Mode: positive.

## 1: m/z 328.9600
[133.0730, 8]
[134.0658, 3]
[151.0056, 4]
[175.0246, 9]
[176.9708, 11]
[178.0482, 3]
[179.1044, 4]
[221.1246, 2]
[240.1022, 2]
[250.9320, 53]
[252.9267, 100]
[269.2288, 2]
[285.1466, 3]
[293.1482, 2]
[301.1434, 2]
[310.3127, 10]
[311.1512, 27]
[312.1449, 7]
Formula candidates: C8H9O10S2+ (score 0.09, explains 45%). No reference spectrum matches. RT = 3.9 min

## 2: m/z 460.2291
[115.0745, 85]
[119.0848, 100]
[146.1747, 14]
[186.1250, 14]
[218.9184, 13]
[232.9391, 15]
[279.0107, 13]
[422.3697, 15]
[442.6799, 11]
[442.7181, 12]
Formula candidates: C25H34NO7+ (score 0.13, explains 47%). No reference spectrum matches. RT = 11.3 min

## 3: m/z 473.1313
[383.3200, 4]
[388.9515, 8]
[399.2716, 5]
[412.1288, 6]
[413.0451, 100]
[416.1907, 4]
[417.2767, 12]
[429.2202, 14]
[431.0802, 93] (C24H17Cl2N4+ loss of C3H6)
[433.3824, 5]
[437.3772, 8]
[438.0607, 5]
[450.8878, 5]
[451.6708, 6]
[455.2542, 47]
[456.1443, 17]
[464.4565, 27]
[466.8274, 7]
Tentatively Clofazimine, CC(C)N=c1cc2n(-c3ccc(Cl)cc3)c3ccccc3nc-2cc1Nc1ccc(Cl)cc1 (C27H22Cl2N4, [M+H]+). RT = 3.3 min.
Candidates for C27H22Cl2N4 [M+H]+, with the chance of each: 0.61 Clofazimine, CC(C)N=c1cc2n(-c3ccc(Cl)cc3)c3ccccc3nc-2cc1Nc1ccc(Cl)cc1; 0.39 not listed

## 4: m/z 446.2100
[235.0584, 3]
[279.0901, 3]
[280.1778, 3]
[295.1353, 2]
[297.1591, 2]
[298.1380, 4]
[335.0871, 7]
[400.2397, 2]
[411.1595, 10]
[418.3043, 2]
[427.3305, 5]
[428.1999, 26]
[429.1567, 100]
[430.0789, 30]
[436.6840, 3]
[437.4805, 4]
Best ion formula, uncertain: C24H32NO7+. This scan alone may not settle the call. Much of the strong signal is not assigned to this ion. RT = 9.0 min

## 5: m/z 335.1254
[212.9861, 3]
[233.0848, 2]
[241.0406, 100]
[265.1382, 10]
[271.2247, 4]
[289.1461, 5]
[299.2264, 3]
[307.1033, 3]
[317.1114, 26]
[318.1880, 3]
Formula candidates: C16H20ClN4O2+ (score 0.34, explains 51%). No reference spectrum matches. RT = 9.3 min

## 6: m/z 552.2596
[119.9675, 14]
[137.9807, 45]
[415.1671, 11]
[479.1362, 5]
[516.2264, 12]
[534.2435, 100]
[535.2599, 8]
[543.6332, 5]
Formula candidates: C28H42NO8S+ (score 0.10, explains 76%). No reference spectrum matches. RT = 10.6 min

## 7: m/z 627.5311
[91.0538, 18] (C7H7+)
[93.0694, 14] (C7H9+)
[95.0851, 39] (C7H11+)
[97.1007, 15] (C7H13+)
[105.0693, 17] (C8H9+)
[107.0850, 10] (C8H11+)
[109.1006, 23] (C8H13+)
[117.0692, 8] (C9H9+)
[119.0849, 26] (C9H11+)
[121.1004, 11] (C9H13+)
[123.1161, 11] (C9H15+)
[131.0849, 10] (C10H11+)
[133.1004, 18] (C10H13+)
[147.1160, 9] (C11H15+)
[203.1781, 18] (C15H23+)
[341.3027, 100] (C21H41O3+)
[395.3138, 10] (C24H43O4+)
[627.5312, 20] (precursor)
Best ion formula, uncertain: C41H71O4+. RT = 10.4 min

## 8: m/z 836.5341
[91.0537, 13] (C7H7+)
[93.0693, 11] (C7H9+)
[95.0850, 18] (C7H11+)
[97.1005, 7] (C7H13+)
[105.0691, 10] (C8H9+)
[109.1005, 11] (C8H13+)
[117.0690, 9] (C9H9+)
[119.0848, 11] (C9H11+)
[123.1162, 7] (C9H15+)
[131.0847, 12] (C10H11+)
[133.1003, 7] (C10H13+)
[145.1000, 10] (C11H13+)
[159.1157, 6] (C12H15+)
[184.0721, 10] (C5H15NO4P+)
[207.9967, 22]
[267.2665, 7] (C18H35O+)
[341.3023, 24] (C21H41O3+)
[651.5302, 100]
Ion formula C46H79NO10P+; adduct and structure open. RT = 10.9 min

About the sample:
Source: Homo sapiens
MS platform: LTQ Orbitrap Velos
Preparation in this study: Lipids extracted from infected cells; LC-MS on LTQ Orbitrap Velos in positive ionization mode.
Treatment: icSARS-CoV delta ORF6 mutant infection
Strain: 2B4
Time: 72 h post-infection
Method: lipidomics, positive ionization, LTQ Orbitrap Velos
Material: cells
Dose: MOI 5
Project: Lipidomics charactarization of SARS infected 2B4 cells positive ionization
Keywords: proteomics
